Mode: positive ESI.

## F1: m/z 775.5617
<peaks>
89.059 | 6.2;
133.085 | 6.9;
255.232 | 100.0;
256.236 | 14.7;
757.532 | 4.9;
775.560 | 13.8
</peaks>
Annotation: Ion formula probably C39H81O14+. The selected precursor is its M+2 isotope peak. Confidence 0.56. Retention time: 6.8 min.

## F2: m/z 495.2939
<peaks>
149.125 | 5.3;
267.200 | 3.8;
307.265 | 5.7;
373.278 | 9.1;
375.249 | 13.3 "C21H36NaO4+ (C4H8O4 lost)";
376.256 | 7.7;
397.288 | 4.2;
435.270 | 35.0 "C23H40NaO6+ (C2H4O2 lost)";
436.281 | 11.0;
449.725 | 3.9;
488.320 | 5.7;
492.315 | 4.4;
493.313 | 17.2;
495.295 | 100.0 "precursor"
</peaks>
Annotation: C25H44NaO8+; most likely C25H44O8 as [M+Na]+. No structure assigned. This scan alone may not settle the call. Confidence 0.87. Retention time: 6.7 min.

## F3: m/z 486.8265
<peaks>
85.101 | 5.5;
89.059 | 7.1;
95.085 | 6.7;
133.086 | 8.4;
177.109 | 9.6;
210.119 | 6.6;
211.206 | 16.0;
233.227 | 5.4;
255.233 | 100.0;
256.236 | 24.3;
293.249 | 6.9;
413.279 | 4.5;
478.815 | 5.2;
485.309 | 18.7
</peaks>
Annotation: Low-mass fragments fit 95.085 C7H11+, 89.059 C4H9O2+, 85.101 C6H13+. Retention time: 6.8 min.

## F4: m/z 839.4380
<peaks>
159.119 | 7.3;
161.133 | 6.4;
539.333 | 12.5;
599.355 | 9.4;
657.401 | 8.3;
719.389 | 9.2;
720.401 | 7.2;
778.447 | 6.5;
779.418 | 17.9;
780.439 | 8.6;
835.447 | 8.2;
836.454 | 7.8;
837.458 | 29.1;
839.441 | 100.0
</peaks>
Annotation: Ion formula probably C41H68NaO16+. This scan alone may not settle the call. Retention time: 6.8 min.

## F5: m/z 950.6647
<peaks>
89.062 | 5.2;
133.088 | 16.2;
177.114 | 6.9;
255.232 | 100.0 "C16H31O2+";
256.235 | 13.3;
283.263 | 14.5 "C18H35O2+";
950.664 | 37.8 "precursor"
</peaks>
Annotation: [M+NH4]+ of C46H92O18; a weak lead is CCCCCCCCCCCCCC(=O)OCCOCCOCCOCCOCCOCCOCCOCCOCCOCCOCCOCCOCCOCCOCCOCCO or something close to it. Likely class: Fatty Acyls. This scan alone may not settle the call. Confidence 0.70. Retention time: 6.8 min.
Structure candidates for C46H92O18 [M+NH4]+, most likely first: CCCCCCCCCCCCCC(=O)OCCOCCOCCOCCOCCOCCOCCOCCOCCOCCOCCOCCOCCOCCOCCOCCO, p=0.70 | other, p=0.30

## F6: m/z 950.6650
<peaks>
89.059 | 6.6 "C4H9O2+";
133.086 | 10.9;
177.112 | 9.2;
255.232 | 100.0 "C16H31O2+";
256.234 | 17.0;
283.265 | 15.6;
950.665 | 47.6 "precursor"
</peaks>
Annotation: [M+NH4]+ of C46H92O18; a weak lead is CCCCCCCCCCCCCC(=O)OCCOCCOCCOCCOCCOCCOCCOCCOCCOCCOCCOCCOCCOCCOCCOCCO or something close to it. Likely class: Fatty Acyls. This scan alone may not settle the call. Confidence 0.69. Retention time: 6.8 min.
Structure candidates for C46H92O18 [M+NH4]+, most likely first: CCCCCCCCCCCCCC(=O)OCCOCCOCCOCCOCCOCCOCCOCCOCCOCCOCCOCCOCCOCCOCCOCCO, p=0.69 | other, p=0.31

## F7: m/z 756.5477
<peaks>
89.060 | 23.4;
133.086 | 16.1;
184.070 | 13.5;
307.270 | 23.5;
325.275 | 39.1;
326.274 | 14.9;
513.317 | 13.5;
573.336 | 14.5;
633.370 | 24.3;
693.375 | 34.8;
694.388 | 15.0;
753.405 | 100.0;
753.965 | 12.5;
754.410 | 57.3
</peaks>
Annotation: Low-mass fragments fit 89.060 C4H9O2+. Retention time: 6.7 min.

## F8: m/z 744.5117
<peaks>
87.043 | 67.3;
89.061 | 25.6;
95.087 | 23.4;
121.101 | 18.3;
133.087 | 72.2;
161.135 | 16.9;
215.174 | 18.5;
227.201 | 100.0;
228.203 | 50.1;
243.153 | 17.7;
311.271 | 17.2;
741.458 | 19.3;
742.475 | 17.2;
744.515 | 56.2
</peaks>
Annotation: Low-mass fragments fit 121.101 C9H13+, 87.043 C4H7O2+. Retention time: 6.7 min.

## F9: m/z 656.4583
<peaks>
81.067 | 5.9;
87.044 | 30.4 "C4H7O2+";
89.060 | 23.4 "C4H9O2+";
133.087 | 12.6;
177.108 | 7.0;
219.124 | 8.1;
227.201 | 94.8 "C14H27O2+";
228.204 | 10.4;
327.766 | 5.5;
653.335 | 6.8;
653.388 | 11.4;
654.345 | 8.2;
654.391 | 8.2;
656.457 | 100.0 "precursor"
</peaks>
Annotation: Ion formula probably C32H66NO12+. Confidence 0.57. Retention time: 6.7 min.

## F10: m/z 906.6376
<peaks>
89.059 | 7.4 "C4H9O2+";
133.086 | 6.9;
177.117 | 5.3;
255.232 | 100.0 "C16H31O2+";
256.237 | 18.4;
889.615 | 4.8;
906.637 | 92.7 "precursor"
</peaks>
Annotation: [M+NH4]+ of C44H88O17; probably CCCCCCCCCCCCCC(=O)OCCOCCOCCOCCOCCOCCOCCOCCOCCOCCOCCOCCOCCOCCOCCO or a near isomer. Confidence 0.76. Retention time: 6.8 min.
Structure candidates for C44H88O17 [M+NH4]+, most likely first: CCCCCCCCCCCCCC(=O)OCCOCCOCCOCCOCCOCCOCCOCCOCCOCCOCCOCCOCCOCCOCCO, p=0.76 | other, p=0.24

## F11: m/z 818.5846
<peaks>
89.059 | 7.8 "C4H9O2+";
133.086 | 9.6;
177.115 | 4.3;
255.232 | 100.0 "C16H31O2+";
256.235 | 14.0;
818.583 | 42.7 "precursor"
</peaks>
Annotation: [M+NH4]+ of C40H80O15; probably CCCCCCCCCCCCCC(=O)OCCOCCOCCOCCOCCOCCOCCOCCOCCOCCOCCOCCOCCO or a near isomer. Likely class: Fatty Acyls. Confidence 0.78. Retention time: 6.8 min.
Structure candidates for C40H80O15 [M+NH4]+, most likely first: CCCCCCCCCCCCCC(=O)OCCOCCOCCOCCOCCOCCOCCOCCOCCOCCOCCOCCOCCO, p=0.78 | other, p=0.22

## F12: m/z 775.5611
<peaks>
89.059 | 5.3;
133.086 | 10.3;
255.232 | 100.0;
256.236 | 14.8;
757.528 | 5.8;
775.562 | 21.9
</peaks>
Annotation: Ion formula probably C39H81O14+. The selected precursor is its M+2 isotope peak. Confidence 0.60. Retention time: 6.8 min.

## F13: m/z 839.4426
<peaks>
89.060 | 10.4 "C4H9O2+";
133.085 | 8.7;
539.331 | 9.1 "C31H48NaO6+";
597.378 | 10.1 "C34H54NaO7+";
599.363 | 11.6 "C28H55O13+";
600.359 | 10.9 "C33H53NaO8+•";
659.372 | 13.5 "C35H56NaO10+ (C6H12O6 lost)";
719.395 | 12.9;
779.420 | 29.0;
780.434 | 8.9;
835.441 | 16.3;
835.483 | 8.6;
837.464 | 42.0;
839.441 | 100.0 "precursor"
</peaks>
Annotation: Ion formula probably C41H68NaO16+. This scan alone may not settle the call. Confidence 0.78. Retention time: 6.7 min.

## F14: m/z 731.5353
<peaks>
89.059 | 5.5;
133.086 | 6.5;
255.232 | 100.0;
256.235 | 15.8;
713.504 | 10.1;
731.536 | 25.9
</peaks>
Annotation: Ion formula probably C37H77O13+. The selected precursor is its M+2 isotope peak. Confidence 0.66. Retention time: 6.8 min.

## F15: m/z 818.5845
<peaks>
89.059 | 7.0 "C4H9O2+";
133.086 | 7.4;
255.232 | 100.0 "C16H31O2+";
256.236 | 17.5;
818.584 | 36.5 "precursor"
</peaks>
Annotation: [M+NH4]+ of C40H80O15; probably CCCCCCCCCCCCCC(=O)OCCOCCOCCOCCOCCOCCOCCOCCOCCOCCOCCOCCOCCO or a near isomer. Likely class: Fatty Acyls. Confidence 0.78. Retention time: 6.8 min.
Structure candidates for C40H80O15 [M+NH4]+, most likely first: CCCCCCCCCCCCCC(=O)OCCOCCOCCOCCOCCOCCOCCOCCOCCOCCOCCOCCOCCO, p=0.78 | other, p=0.22

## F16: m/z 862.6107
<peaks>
133.086 | 8.4;
177.112 | 5.0;
255.232 | 100.0 "C16H31O2+";
256.235 | 16.9;
862.613 | 40.1 "precursor"
</peaks>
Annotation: [M+NH4]+ of C42H84O16; probably CCCCCCCCCCCCCC(=O)OCCOCCOCCOCCOCCOCCOCCOCCOCCOCCOCCOCCOCCOCCO or a near isomer. Likely class: Fatty Acyls. Confidence 0.78. Retention time: 6.8 min.
Structure candidates for C42H84O16 [M+NH4]+, most likely first: CCCCCCCCCCCCCC(=O)OCCOCCOCCOCCOCCOCCOCCOCCOCCOCCOCCOCCOCCOCCO, p=0.78 | other, p=0.22

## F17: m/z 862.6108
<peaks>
89.059 | 9.2 "C4H9O2+";
133.085 | 9.1;
255.232 | 100.0 "C16H31O2+";
256.236 | 19.8;
862.610 | 35.4 "precursor"
</peaks>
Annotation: [M+NH4]+ of C42H84O16; probably CCCCCCCCCCCCCC(=O)OCCOCCOCCOCCOCCOCCOCCOCCOCCOCCOCCOCCOCCOCCO or a near isomer. Likely class: Fatty Acyls. Confidence 0.78. Retention time: 6.8 min.
Structure candidates for C42H84O16 [M+NH4]+, most likely first: CCCCCCCCCCCCCC(=O)OCCOCCOCCOCCOCCOCCOCCOCCOCCOCCOCCOCCOCCOCCO, p=0.78 | other, p=0.22

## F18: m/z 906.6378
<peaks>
89.059 | 6.4 "C4H9O2+";
177.110 | 4.1;
255.232 | 100.0 "C16H31O2+";
256.237 | 16.2;
906.641 | 36.3 "precursor"
</peaks>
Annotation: [M+NH4]+ of C44H88O17; probably CCCCCCCCCCCCCC(=O)OCCOCCOCCOCCOCCOCCOCCOCCOCCOCCOCCOCCOCCOCCOCCO or a near isomer. Confidence 0.77. Retention time: 6.8 min.
Structure candidates for C44H88O17 [M+NH4]+, most likely first: CCCCCCCCCCCCCC(=O)OCCOCCOCCOCCOCCOCCOCCOCCOCCOCCOCCOCCOCCOCCOCCO, p=0.77 | other, p=0.23

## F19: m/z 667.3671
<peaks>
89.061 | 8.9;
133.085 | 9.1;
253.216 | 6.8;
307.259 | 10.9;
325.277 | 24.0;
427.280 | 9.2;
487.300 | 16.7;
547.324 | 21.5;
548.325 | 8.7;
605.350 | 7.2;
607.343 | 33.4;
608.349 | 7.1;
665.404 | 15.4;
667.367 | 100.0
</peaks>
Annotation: Neutral losses: C2H4O2 to 607.343, C6H12O6 to 487.300. Retention time: 6.7 min.

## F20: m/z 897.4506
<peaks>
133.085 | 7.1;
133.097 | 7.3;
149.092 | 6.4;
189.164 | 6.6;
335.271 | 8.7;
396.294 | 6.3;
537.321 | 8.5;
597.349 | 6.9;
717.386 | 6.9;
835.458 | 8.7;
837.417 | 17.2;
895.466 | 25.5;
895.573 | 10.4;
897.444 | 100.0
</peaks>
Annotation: Ion formula probably C43H70NaO18+. This scan alone may not settle the call. Retention time: 6.7 min.

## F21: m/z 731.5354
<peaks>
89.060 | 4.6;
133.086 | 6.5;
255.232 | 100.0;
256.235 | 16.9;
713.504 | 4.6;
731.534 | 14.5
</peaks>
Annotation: Ion formula probably C37H77O13+. The selected precursor is its M+2 isotope peak. Confidence 0.65. Retention time: 6.8 min.

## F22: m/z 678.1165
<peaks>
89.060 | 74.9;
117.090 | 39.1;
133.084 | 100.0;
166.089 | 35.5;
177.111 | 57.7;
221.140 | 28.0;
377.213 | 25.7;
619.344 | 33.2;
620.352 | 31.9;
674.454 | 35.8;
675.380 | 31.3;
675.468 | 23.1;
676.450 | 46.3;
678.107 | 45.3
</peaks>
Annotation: Low-mass fragments fit 89.060 C4H9O2+. Retention time: 6.7 min.

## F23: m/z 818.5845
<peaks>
89.059 | 5.2 "C4H9O2+";
133.086 | 9.1;
255.232 | 100.0 "C16H31O2+";
256.236 | 18.4;
801.557 | 4.8 "C40H81O15+ (NH3 lost)";
818.583 | 75.3 "precursor"
</peaks>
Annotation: [M+NH4]+ of C40H80O15; probably CCCCCCCCCCCCCC(=O)OCCOCCOCCOCCOCCOCCOCCOCCOCCOCCOCCOCCOCCO or a near isomer. Confidence 0.78. Retention time: 6.8 min.
Structure candidates for C40H80O15 [M+NH4]+, most likely first: CCCCCCCCCCCCCC(=O)OCCOCCOCCOCCOCCOCCOCCOCCOCCOCCOCCOCCOCCO, p=0.78 | other, p=0.22

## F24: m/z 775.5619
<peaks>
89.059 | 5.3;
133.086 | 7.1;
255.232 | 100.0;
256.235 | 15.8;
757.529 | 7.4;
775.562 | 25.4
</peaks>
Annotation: Ion formula probably C39H81O14+. The selected precursor is its M+2 isotope peak. Confidence 0.63. Retention time: 6.8 min.

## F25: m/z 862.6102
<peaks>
89.060 | 6.4 "C4H9O2+";
133.085 | 7.8;
177.113 | 4.2;
255.232 | 100.0 "C16H31O2+";
256.236 | 16.9;
845.586 | 4.2 "C42H85O16+ (NH3 lost)";
862.611 | 68.8 "precursor"
</peaks>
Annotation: [M+NH4]+ of C42H84O16; probably CCCCCCCCCCCCCC(=O)OCCOCCOCCOCCOCCOCCOCCOCCOCCOCCOCCOCCOCCOCCO or a near isomer. Likely class: Fatty Acyls. Confidence 0.78. Retention time: 6.8 min.
Structure candidates for C42H84O16 [M+NH4]+, most likely first: CCCCCCCCCCCCCC(=O)OCCOCCOCCOCCOCCOCCOCCOCCOCCOCCOCCOCCOCCOCCO, p=0.78 | other, p=0.22

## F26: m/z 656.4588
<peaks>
87.043 | 27.5;
89.057 | 8.8;
133.086 | 34.3;
166.089 | 10.9;
177.113 | 27.7;
199.124 | 7.9;
212.130 | 10.0;
221.141 | 10.0 "C13H19NO2+•";
227.201 | 100.0 "C14H27O2+";
228.205 | 13.8;
653.421 | 15.1;
654.369 | 8.0;
654.422 | 16.3;
656.457 | 94.4 "precursor"
</peaks>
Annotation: Ion formula C32H66NO12+; adduct and structure open. Likely class: Fatty Acyls. This scan alone may not settle the call. Confidence 0.98. Retention time: 6.7 min.

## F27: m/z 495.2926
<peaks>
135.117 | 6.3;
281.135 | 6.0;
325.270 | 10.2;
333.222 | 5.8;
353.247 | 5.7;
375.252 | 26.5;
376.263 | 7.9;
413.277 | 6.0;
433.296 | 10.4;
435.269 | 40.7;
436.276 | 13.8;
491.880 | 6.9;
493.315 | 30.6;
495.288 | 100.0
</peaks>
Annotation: Ion formula C25H44NaO8+; adduct and structure open. This scan alone may not settle the call. Retention time: 6.7 min.

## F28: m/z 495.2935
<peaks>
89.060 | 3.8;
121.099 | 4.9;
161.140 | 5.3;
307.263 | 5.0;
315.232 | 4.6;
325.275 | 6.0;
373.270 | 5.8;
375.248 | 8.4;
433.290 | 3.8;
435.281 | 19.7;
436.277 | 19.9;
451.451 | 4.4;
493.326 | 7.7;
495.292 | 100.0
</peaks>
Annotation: Ion formula probably C25H44NaO8+. This scan alone may not settle the call. Retention time: 6.7 min.

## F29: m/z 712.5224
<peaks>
87.046 | 8.6;
89.058 | 25.2;
90.064 | 8.7;
133.086 | 9.0;
133.098 | 8.1;
183.137 | 9.0 "C11H19O2+";
307.264 | 52.7 "C20H35O2+";
308.276 | 11.6;
325.274 | 51.7 "C20H37O3+";
568.570 | 11.8;
657.359 | 8.1;
677.487 | 10.3;
678.475 | 10.5 "C35H68NO11+ (CH6O lost)";
712.522 | 100.0 "precursor"
</peaks>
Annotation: C36H74NO12+; most likely C36H70O12 as [M+NH4]+. No structure assigned. This scan alone may not settle the call. Confidence 0.72. Retention time: 6.7 min.

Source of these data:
Source: Homo sapiens
MS platform: maXis
Preparation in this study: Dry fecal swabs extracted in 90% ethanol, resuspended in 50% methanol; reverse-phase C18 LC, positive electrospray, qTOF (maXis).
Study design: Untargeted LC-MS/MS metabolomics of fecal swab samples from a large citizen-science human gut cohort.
Material: feces
Extract: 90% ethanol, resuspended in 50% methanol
Dataset: AmericanGut3K dataset
